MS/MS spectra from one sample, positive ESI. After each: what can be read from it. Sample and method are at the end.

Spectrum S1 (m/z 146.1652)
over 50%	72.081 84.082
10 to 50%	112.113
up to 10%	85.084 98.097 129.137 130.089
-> [M+H]+ of C7H19N3: spermidine, NCCCCNCCCN. Much of the strong signal is not assigned to this ion. tR 0.2 min.

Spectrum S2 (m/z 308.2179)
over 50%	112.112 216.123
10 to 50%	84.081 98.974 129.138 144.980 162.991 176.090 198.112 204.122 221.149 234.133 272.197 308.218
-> C13H30N3O5+; most likely C13H29N3O5 as [M+H]+. No structure assigned. Confidence 0.76. tR 0.2 min.
Candidates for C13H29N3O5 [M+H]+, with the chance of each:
  NCCCNCCCCNCC(=O)C(O)C(O)C(O)CO (in silico), p=17%
  other, p=83%
Fragment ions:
  308.218: C13H30N3O5+ (precursor)
  272.197: C13H26N3O3+ (2 H2O lost)
  234.133: C10H20NO5+ (C3H10N2 lost)
  221.149: C9H21N2O4+ (C4H9NO lost)
  216.123: C10H18NO4+ (C3H12N2O lost)
  198.112: C10H16NO3+
  129.138: C7H17N2+
  112.112: C7H14N+
  84.081: C5H10N+

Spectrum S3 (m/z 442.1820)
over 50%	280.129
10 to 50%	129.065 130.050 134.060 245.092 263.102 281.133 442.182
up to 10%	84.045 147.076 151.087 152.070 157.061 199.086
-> Mass differences fit C6H10O5 to 280.129. Small ions: 157.061 C6H9N2O3+, 152.070 C8H10NO2+, 130.050 C5H8NO3+, 84.045 C4H6NO+. tR 0.4 min.

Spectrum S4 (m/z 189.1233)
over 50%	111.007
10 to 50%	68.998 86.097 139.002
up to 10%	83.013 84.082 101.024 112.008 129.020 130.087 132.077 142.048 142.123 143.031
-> C8H17N2O3+; most likely C8H16N2O3 as [M+H]+. No structure assigned. Much of the strong signal is not assigned to this ion. tR 0.4 min.

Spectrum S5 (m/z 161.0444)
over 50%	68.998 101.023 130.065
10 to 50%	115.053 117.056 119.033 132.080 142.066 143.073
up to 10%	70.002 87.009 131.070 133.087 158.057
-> Ion formula probably C6H9O5+. Possibly formed in the source. tR 0.5 min.

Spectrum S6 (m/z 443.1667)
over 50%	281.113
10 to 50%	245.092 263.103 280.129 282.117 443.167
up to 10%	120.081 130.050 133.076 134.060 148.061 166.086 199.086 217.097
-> Mass differences fit C6H10O5 to 281.113, C6H12O6 to 263.103. Small ions: 166.086 C9H12NO2+, 130.050 C5H8NO3+, 120.081 C8H10N+. tR 0.5 min.

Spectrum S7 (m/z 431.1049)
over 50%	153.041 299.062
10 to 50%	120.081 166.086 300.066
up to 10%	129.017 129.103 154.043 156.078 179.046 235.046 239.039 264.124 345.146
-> Reads as siloxane background ion. Confidence 0.95. tR 0.6 min.

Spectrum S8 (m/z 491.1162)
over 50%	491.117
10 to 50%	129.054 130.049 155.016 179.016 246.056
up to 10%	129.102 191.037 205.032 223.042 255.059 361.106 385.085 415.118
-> Small ions: 129.102 C6H13N2O+, 129.054 C6H9O3+. tR 0.7 min.

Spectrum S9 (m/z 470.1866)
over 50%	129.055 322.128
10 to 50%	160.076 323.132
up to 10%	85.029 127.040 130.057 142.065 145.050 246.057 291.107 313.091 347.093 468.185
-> Ion formula probably C18H32NO13+. Confidence 0.87. tR 0.7 min.
Fragment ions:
  322.128: C16H20NO6+
  160.076: C10H10NO+
  129.055: C6H9O3+

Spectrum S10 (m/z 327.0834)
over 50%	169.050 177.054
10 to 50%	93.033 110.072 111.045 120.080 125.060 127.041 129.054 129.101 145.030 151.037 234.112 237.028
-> Small ions: 125.060 C7H9O2+, 93.033 C6H5O+. tR 0.7 min.

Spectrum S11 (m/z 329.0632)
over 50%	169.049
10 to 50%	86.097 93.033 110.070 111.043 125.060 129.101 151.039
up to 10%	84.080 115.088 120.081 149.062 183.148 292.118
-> Small ions: 169.049 C8H9O4+, 125.060 C7H9O2+, 93.033 C6H5O+, 86.097 C5H12N+. Commonly read as 86.097 (leucine or isoleucine immonium), though other structures fit. tR 0.8 min.

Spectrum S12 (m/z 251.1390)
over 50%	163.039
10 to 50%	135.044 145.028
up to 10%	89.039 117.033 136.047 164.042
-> Likely Caffeoyl putrescin, NCCCCNC(=O)C=Cc1ccc(O)c(O)c1 (C13H18N2O3, [M+H]+). Likely class: Cinnamic acids and derivatives. Confidence 0.88. tR 0.8 min.
Candidates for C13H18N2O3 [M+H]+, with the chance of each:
  Caffeoyl putrescin, NCCCCNC(=O)C=Cc1ccc(O)c(O)c1, p=88%
  other, p=12%
Fragment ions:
  163.039: C9H7O3+ caffeoyl acylium
  135.044: C8H7O2+ from *C=Cc1ccc(O)c(O)c1
  117.033: C8H5O+

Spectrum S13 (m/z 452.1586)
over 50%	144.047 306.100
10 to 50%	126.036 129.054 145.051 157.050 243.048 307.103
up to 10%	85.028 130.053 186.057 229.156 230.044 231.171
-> Mass differences fit C6H10O4 to 306.100. Small ions: 129.054 C6H9O3+, 85.028 C4H5O2+. tR 0.8 min.

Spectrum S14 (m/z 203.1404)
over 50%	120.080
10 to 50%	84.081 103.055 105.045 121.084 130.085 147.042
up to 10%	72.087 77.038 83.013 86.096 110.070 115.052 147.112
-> Small ions: 147.112 C6H15N2O2+, 86.096 C5H12N+, 84.081 C5H10N+. Commonly read as 84.081 (lysine or pipecolate immonium), though other structures fit. tR 0.8 min.

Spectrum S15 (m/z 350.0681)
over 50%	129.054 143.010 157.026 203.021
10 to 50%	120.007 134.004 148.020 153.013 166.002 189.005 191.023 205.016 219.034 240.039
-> Small ions: 129.054 C6H9O3+. tR 0.8 min.

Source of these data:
Source given for the study: food metagenome
Mass spectrometer: maXis
Method: dilution 1x
Material: Frederick (purple) passion fruit
Data set: GFOP - subsets - Qemistree
